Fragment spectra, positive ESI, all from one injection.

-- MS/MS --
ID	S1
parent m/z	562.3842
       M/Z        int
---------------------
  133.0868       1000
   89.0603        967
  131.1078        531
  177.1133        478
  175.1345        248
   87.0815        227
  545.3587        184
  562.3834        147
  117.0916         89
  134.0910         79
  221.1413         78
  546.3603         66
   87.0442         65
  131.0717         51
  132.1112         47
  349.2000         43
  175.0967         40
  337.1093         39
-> Ion formula probably C25H56NO12+. This scan alone may not settle the call. Estimated probability 0.73. Observed at 245 s.
Chance of each structure for C25H52O12 [M+NH4]+: CCCOCCOCCOCCOCCOCCOCCOCCOCCOCCOCCOCCO, p=0.22; something else, p=0.78
Assigned peaks: m/z 562.3834 C25H56NO12+ precursor; m/z 545.3587 C25H53O12+ (loss of NH3); m/z 221.1413 C10H21O5+; m/z 177.1133 C8H17O4+; m/z 175.1345 C9H19O3+; m/z 133.0868 C6H13O3+; m/z 131.1078 C7H15O2+; m/z 131.0717 C6H11O3+; m/z 117.0916 C6H13O2+; m/z 89.0603 C4H9O2+; m/z 87.0815 C5H11O+; m/z 87.0442 C4H7O2+

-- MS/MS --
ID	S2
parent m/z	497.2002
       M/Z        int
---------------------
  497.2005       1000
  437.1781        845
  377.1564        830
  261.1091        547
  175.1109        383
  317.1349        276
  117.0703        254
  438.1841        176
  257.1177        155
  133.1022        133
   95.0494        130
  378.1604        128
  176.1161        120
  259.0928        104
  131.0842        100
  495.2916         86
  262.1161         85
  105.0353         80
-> Likely formula C22H34O11 ([M+Na]+, ion C22H34NaO11+). This scan alone may not settle the call. Estimated probability 0.87. Observed at 286 s.
Assigned peaks: m/z 497.2005 C22H34NaO11+ precursor; m/z 437.1781 C20H30NaO9+ (loss of C2H4O2); m/z 377.1564 C18H26NaO7+; m/z 317.1349 C16H22NaO5+; m/z 261.1091 C13H18NaO4+; m/z 259.0928 C13H16NaO4+; m/z 133.1022 C10H13+; m/z 117.0703 C9H9+; m/z 105.0353 C7H5O+; m/z 95.0494 C6H7O+

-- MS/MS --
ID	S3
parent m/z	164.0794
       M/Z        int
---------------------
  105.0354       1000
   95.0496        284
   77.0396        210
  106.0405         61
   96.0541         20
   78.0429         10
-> Ion formula C10H11O2+; adduct and structure open. What was isolated is the M+1 isotope of that ion. Estimated probability 0.97. Observed at 272 s.

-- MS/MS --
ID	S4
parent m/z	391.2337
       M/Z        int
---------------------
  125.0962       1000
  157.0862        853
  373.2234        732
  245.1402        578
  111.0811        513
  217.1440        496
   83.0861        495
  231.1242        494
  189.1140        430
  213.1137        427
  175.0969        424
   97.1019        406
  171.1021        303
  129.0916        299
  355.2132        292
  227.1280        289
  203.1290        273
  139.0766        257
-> Ion formula probably C19H35O8+. Observed at 266 s.
Assigned peaks: m/z 373.2234 C19H33O7+ (loss of H2O); m/z 355.2132 C19H31O6+ (loss of 2 H2O); m/z 245.1402 C12H21O5+; m/z 231.1242 C11H19O5+; m/z 227.1280 C12H19O4+; m/z 217.1440 C11H21O4+; m/z 213.1137 C11H17O4+; m/z 203.1290 C10H19O4+; m/z 189.1140 C9H17O4+; m/z 175.0969 C8H15O4+; m/z 171.1021 C9H15O3+; m/z 157.0862 C8H13O3+; m/z 139.0766 C8H11O2+; m/z 129.0916 C7H13O2+; m/z 125.0962 C8H13O+; m/z 111.0811 C7H11O+; m/z 97.1019 C7H13+; m/z 83.0861 C6H11+

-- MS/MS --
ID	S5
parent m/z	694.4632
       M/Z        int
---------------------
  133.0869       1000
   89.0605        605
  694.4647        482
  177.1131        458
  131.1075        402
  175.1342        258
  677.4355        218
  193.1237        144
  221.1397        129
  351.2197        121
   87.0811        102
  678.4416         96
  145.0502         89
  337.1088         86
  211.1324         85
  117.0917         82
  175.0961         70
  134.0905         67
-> Ion formula probably C31H68NO15+. Estimated probability 0.54. Observed at 255 s.
Chance of each structure for C31H64O15 [M+NH4]+: CCCOCCOCCOCCOCCOCCOCCOCCOCCOCCOCCOCCOCCOCCOCCO, p=0.25; something else, p=0.75
Assigned peaks: m/z 694.4647 C31H68NO15+ precursor; m/z 677.4355 C31H65O15+ (loss of NH3); m/z 351.2197 C20H31O5+; m/z 221.1397 C10H21O5+; m/z 211.1324 C12H19O3+; m/z 193.1237 C12H17O2+; m/z 177.1131 C8H17O4+; m/z 175.1342 C9H19O3+; m/z 175.0961 C8H15O4+; m/z 145.0502 C6H9O4+; m/z 133.0869 C6H13O3+; m/z 131.1075 C7H15O2+; m/z 117.0917 C6H13O2+; m/z 89.0605 C4H9O2+; m/z 87.0811 C5H11O+

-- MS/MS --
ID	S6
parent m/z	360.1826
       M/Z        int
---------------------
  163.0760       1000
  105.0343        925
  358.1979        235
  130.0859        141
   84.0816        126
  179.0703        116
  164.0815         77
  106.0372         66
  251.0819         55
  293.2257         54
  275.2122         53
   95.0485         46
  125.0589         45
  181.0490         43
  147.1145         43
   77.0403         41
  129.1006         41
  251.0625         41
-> Tentatively Di(propylene glycol) dibenzoate, CC(COCC(C)OC(=O)c1ccccc1)OC(=O)c1ccccc1 (C20H22O5, [M+NH4]+). Class: Benzene and substituted derivatives. Estimated probability 0.59. Observed at 255 s.
Chance of each structure for C20H22O5 [M+NH4]+: Di(propylene glycol) dibenzoate, CC(COCC(C)OC(=O)c1ccccc1)OC(=O)c1ccccc1, p=0.59; 2-(2-benzoyloxypropoxy)propyl benzoate, CC(COC(=O)c1ccccc1)OCC(C)OC(=O)c1ccccc1, p=0.14; 2-(1-benzoyloxypropan-2-yloxy)propyl benzoate, CC(COC(=O)c1ccccc1)OC(C)COC(=O)c1ccccc1, p=0.06; 3-(3-benzoyloxypropoxy)propyl benzoate, O=C(OCCCOCCCOC(=O)c1ccccc1)c1ccccc1, p=0.04; something else, p=0.17
Assigned peaks: m/z 181.0490 C9H9O4+; m/z 179.0703 C10H11O3+; m/z 163.0760 C10H11O2+; m/z 125.0589 C7H9O2+; m/z 105.0343 C7H5O+; m/z 95.0485 C6H7O+; m/z 77.0403 C6H5+

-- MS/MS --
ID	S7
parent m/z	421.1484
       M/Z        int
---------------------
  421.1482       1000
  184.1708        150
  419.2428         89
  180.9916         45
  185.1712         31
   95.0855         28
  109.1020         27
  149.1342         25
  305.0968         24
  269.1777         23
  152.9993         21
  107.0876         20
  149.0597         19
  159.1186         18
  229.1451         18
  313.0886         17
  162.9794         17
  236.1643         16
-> Ion formula probably C19H26NaO9+. This scan alone may not settle the call. Observed at 271 s.

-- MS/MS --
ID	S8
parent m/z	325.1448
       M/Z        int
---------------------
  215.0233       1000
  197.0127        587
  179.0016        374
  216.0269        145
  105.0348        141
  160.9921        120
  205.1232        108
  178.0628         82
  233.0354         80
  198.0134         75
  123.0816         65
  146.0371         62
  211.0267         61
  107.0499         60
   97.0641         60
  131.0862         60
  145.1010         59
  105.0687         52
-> Reads as metal adduct ion. Estimated probability 0.54. Observed at 275 s.

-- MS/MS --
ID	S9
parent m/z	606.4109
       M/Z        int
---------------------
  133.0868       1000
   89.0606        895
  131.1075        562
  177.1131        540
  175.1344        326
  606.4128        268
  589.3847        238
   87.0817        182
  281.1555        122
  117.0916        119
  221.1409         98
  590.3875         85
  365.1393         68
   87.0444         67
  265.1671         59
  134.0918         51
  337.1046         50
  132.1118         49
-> Likely formula C27H56O13 ([M+NH4]+, ion C27H60NO13+). Class: Organooxygen compounds. This scan alone may not settle the call. Estimated probability 0.85. Observed at 248 s.
Chance of each structure for C27H56O13 [M+NH4]+: CCCOCCOCCOCCOCCOCCOCCOCCOCCOCCOCCOCCOCCO, p=0.23; CC(C)OCCOCCOCCOCCOCCOCCOCCOCCOCCOCCOCCOCCO, p=0.19; something else, p=0.58
Assigned peaks: m/z 606.4128 C27H60NO13+ precursor; m/z 589.3847 C27H57O13+ (loss of NH3); m/z 281.1555 C19H21O2+; m/z 265.1671 C12H25O6+; m/z 221.1409 C10H21O5+; m/z 177.1131 C8H17O4+; m/z 175.1344 C9H19O3+; m/z 133.0868 C6H13O3+; m/z 131.1075 C7H15O2+; m/z 117.0916 C6H13O2+; m/z 89.0606 C4H9O2+; m/z 87.0817 C5H11O+; m/z 87.0444 C4H7O2+

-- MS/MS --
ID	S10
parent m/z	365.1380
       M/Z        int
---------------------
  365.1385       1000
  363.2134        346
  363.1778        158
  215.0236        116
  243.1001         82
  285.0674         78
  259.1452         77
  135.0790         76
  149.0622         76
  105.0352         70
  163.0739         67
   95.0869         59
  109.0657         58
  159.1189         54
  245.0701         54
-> Ion formula probably C20H22NaO5+. This scan alone may not settle the call. Observed at 262 s.

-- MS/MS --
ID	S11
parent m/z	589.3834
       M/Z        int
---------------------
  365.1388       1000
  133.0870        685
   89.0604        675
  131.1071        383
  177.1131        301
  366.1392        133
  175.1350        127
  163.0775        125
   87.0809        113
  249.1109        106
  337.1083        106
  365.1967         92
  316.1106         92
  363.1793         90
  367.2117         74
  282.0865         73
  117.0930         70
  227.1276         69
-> Ion formula probably C27H57O13+. This ion alone may not settle the call. Estimated probability 0.81. Observed at 249 s.
Assigned peaks: m/z 249.1109 C14H17O4+; m/z 227.1276 C12H19O4+; m/z 177.1131 C8H17O4+; m/z 175.1350 C9H19O3+; m/z 163.0775 C10H11O2+; m/z 133.0870 C6H13O3+; m/z 131.1071 C7H15O2+; m/z 117.0930 C6H13O2+; m/z 89.0604 C4H9O2+; m/z 87.0809 C5H11O+

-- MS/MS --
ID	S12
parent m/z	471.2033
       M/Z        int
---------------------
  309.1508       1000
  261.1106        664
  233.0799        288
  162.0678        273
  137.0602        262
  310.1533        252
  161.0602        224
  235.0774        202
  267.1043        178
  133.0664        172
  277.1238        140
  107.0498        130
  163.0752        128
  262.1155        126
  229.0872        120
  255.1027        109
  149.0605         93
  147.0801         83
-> Likely formula C24H32O8 ([M+Na]+, ion C24H32NaO8+). This scan alone may not settle the call. Estimated probability 0.72. Observed at 268 s.
Assigned peaks: m/z 277.1238 C17H18NaO2+; m/z 267.1043 C17H15O3+; m/z 161.0602 C10H9O2+; m/z 149.0605 C9H9O2+; m/z 137.0602 C8H9O2+; m/z 133.0664 C9H9O+; m/z 107.0498 C7H7O+

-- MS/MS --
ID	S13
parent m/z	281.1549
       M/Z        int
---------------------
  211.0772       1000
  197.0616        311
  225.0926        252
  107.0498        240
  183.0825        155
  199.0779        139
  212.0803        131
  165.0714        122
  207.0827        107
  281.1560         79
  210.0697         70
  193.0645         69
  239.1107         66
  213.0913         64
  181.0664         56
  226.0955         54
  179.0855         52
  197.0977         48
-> Likely formula C19H20O2 ([M+H]+, ion C19H21O2+). Estimated probability 0.78. Observed at 246 s.
Chance of each structure for C19H20O2 [M+H]+: Oc1ccc2cc1-c1cc(ccc1O)CCCC=CCC2 (in silico), p=0.07; Oc1ccc2cc1Oc1ccc(cc1)CCCC=CCC2, p=0.04; something else, p=0.89
Assigned peaks: m/z 281.1560 C19H21O2+ precursor; m/z 239.1107 C16H15O2+ (loss of C3H6); m/z 225.0926 C15H13O2+ (loss of C4H8); m/z 213.0913 C14H13O2+ (loss of C5H8); m/z 211.0772 C14H11O2+ (loss of C5H10); m/z 207.0827 C15H11O+ (loss of C4H10O); m/z 199.0779 C13H11O2+ (loss of C6H10); m/z 197.0977 C14H13O+ (loss of C5H8O); m/z 197.0616 C13H9O2+ (loss of C6H12); m/z 193.0645 C14H9O+ (loss of C5H12O); m/z 183.0825 C13H11O+ (loss of C6H10O); m/z 181.0664 C13H9O+; m/z 179.0855 C14H11+; m/z 165.0714 C13H9+; m/z 107.0498 C7H7O+

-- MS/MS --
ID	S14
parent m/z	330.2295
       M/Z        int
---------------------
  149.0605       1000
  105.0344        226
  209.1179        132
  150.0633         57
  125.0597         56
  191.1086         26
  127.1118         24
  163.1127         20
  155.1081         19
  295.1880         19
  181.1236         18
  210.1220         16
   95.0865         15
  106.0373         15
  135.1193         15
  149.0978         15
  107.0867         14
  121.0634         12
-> Ion formula probably C17H32NO5+. This scan alone may not settle the call. Estimated probability 0.71. Observed at 261 s.
Assigned peaks: m/z 149.0605 C9H9O2+; m/z 125.0597 C7H9O2+; m/z 105.0344 C7H5O+

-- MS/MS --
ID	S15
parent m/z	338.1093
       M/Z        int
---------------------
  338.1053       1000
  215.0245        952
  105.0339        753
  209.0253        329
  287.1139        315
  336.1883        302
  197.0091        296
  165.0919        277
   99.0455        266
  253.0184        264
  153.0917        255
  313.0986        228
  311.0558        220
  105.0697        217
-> Ion formula probably C18H18NaO5+. What was isolated is the M+1 isotope of that ion. Observed at 271 s.

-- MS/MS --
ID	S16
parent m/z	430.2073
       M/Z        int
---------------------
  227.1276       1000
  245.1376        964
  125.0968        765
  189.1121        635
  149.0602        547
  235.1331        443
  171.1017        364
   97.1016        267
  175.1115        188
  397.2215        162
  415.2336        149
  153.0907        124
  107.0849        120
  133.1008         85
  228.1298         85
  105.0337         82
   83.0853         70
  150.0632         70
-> Likely formula C20H28O9 ([M+NH4]+, ion C20H32NO9+). Class: Benzene and substituted derivatives. This scan alone may not settle the call. Estimated probability 0.85. Observed at 288 s.
Assigned peaks: m/z 245.1376 C12H21O5+; m/z 235.1331 C14H19O3+; m/z 227.1276 C12H19O4+; m/z 189.1121 C9H17O4+; m/z 175.1115 C12H15O+; m/z 171.1017 C9H15O3+; m/z 153.0907 C9H13O2+; m/z 149.0602 C9H9O2+; m/z 133.1008 C10H13+; m/z 125.0968 C8H13O+; m/z 107.0849 C8H11+; m/z 105.0337 C7H5O+; m/z 97.1016 C7H13+; m/z 83.0853 C6H11+

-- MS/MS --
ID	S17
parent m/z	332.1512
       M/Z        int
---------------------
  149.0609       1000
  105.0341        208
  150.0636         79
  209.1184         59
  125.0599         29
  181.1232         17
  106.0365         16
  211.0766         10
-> [M+NH4]+ of C18H18O5, probably Diethylene glycol dibenzoate, O=C(OCCOCCOC(=O)c1ccccc1)c1ccccc1. This scan alone may not settle the call. Estimated probability 0.76. Observed at 258 s.
Chance of each structure for C18H18O5 [M+NH4]+: Diethylene glycol dibenzoate, O=C(OCCOCCOC(=O)c1ccccc1)c1ccccc1, p=0.76; something else, p=0.24
Assigned peaks: m/z 209.1184 C12H17O3+; m/z 149.0609 C9H9O2+ (*CCOC(=O)c1ccccc1); m/z 105.0341 C7H5O+ benzoyl

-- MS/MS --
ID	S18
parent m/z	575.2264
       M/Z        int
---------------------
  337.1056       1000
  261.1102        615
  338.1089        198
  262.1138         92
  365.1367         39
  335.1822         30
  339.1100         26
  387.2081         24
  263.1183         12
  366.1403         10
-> Ion formula probably C31H36NaO9+. Estimated probability 0.60. Observed at 280 s.
Assigned peaks: m/z 261.1102 C13H18NaO4+

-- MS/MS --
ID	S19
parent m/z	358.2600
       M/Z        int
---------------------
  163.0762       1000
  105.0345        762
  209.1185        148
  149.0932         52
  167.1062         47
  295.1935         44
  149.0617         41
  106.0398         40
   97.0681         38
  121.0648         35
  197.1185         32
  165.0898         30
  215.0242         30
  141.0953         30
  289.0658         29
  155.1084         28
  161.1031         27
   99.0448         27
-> Ion formula probably C19H36NO5+. This scan alone may not settle the call. Estimated probability 0.90. Observed at 261 s.
Assigned peaks: m/z 295.1935 C17H27O4+ (loss of C2H9NO); m/z 167.1062 C10H15O2+; m/z 163.0762 C10H11O2+; m/z 149.0617 C9H9O2+; m/z 105.0345 C7H5O+

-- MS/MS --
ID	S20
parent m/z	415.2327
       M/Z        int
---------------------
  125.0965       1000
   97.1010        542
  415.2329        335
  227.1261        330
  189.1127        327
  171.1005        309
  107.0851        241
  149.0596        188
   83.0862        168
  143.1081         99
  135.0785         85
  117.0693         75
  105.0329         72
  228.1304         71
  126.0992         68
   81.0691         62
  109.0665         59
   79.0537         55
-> Ion formula probably C21H35O8+. Estimated probability 0.67. Observed at 288 s.
Assigned peaks: m/z 415.2329 C21H35O8+ precursor; m/z 189.1127 C9H17O4+; m/z 171.1005 C9H15O3+; m/z 149.0596 C9H9O2+; m/z 143.1081 C8H15O2+; m/z 125.0965 C8H13O+; m/z 117.0693 C9H9+; m/z 109.0665 C7H9O+; m/z 107.0851 C8H11+; m/z 105.0329 C7H5O+; m/z 97.1010 C7H13+; m/z 83.0862 C6H11+; m/z 81.0691 C6H9+; m/z 79.0537 C6H7+

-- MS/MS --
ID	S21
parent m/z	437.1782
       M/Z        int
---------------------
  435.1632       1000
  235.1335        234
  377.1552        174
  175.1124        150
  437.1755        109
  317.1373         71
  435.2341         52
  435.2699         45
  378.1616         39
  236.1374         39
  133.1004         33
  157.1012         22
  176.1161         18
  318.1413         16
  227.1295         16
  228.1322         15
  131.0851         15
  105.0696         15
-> Likely formula C20H30O9 ([M+Na]+, ion C20H30NaO9+). Observed at 287 s.

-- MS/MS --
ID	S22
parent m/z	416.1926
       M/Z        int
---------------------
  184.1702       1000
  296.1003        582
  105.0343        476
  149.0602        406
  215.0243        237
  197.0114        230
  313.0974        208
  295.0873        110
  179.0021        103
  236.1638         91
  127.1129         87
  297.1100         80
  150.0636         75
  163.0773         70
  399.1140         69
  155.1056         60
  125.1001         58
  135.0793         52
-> Ion formula probably C19H30NO9+. This scan alone may not settle the call. Estimated probability 0.67. Observed at 272 s.
Assigned peaks: m/z 296.1003 C10H18NO9+; m/z 236.1638 C14H22NO2+; m/z 184.1702 C11H22NO+; m/z 163.0773 C10H11O2+; m/z 155.1056 C9H15O2+; m/z 149.0602 C9H9O2+; m/z 135.0793 C9H11O+; m/z 127.1129 C8H15O+; m/z 105.0343 C7H5O+

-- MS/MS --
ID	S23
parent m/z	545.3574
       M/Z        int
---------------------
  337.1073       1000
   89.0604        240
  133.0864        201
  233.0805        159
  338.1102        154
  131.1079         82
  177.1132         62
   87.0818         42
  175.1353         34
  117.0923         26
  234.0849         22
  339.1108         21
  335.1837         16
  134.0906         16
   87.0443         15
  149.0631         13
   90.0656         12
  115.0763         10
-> Ion formula probably C25H53O12+. This ion alone may not settle the call. Some main peaks are unassigned, so the spectrum may be mixed. Observed at 245 s.

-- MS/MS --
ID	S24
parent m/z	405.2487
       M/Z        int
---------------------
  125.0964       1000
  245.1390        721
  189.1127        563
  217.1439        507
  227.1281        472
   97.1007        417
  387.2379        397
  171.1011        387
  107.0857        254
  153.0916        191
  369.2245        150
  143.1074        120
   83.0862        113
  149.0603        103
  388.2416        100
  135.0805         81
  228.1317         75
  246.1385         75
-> Ion formula probably C20H37O8+. Observed at 282 s.
Assigned peaks: m/z 387.2379 C20H35O7+ (loss of H2O); m/z 245.1390 C12H21O5+; m/z 227.1281 C12H19O4+; m/z 217.1439 C11H21O4+; m/z 189.1127 C9H17O4+; m/z 171.1011 C9H15O3+; m/z 153.0916 C9H13O2+; m/z 149.0603 C9H9O2+; m/z 143.1074 C8H15O2+; m/z 135.0805 C9H11O+; m/z 125.0964 C8H13O+; m/z 107.0857 C8H11+; m/z 97.1007 C7H13+; m/z 83.0862 C6H11+

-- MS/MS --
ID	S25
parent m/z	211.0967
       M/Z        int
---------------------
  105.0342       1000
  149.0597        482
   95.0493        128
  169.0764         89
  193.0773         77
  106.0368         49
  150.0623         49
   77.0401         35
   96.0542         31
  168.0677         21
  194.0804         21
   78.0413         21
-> [M+H]+ of C11H14O4, probably 2-(2-Hydroxyethoxy)ethyl benzoate, O=C(OCCOCCO)c1ccccc1. Class: Benzene and substituted derivatives. Estimated probability 0.74. Observed at 286 s.
Chance of each structure for C11H14O4 [M+H]+: 2-(2-Hydroxyethoxy)ethyl benzoate, O=C(OCCOCCO)c1ccccc1, p=0.74; something else, p=0.26
Assigned peaks: m/z 149.0597 C9H9O2+ (*CCOC(=O)c1ccccc1); m/z 105.0342 C7H5O+ benzoyl; m/z 95.0493 C6H7O+

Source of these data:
Source: Homo sapiens
Mass spectrometer: maXis
Preparation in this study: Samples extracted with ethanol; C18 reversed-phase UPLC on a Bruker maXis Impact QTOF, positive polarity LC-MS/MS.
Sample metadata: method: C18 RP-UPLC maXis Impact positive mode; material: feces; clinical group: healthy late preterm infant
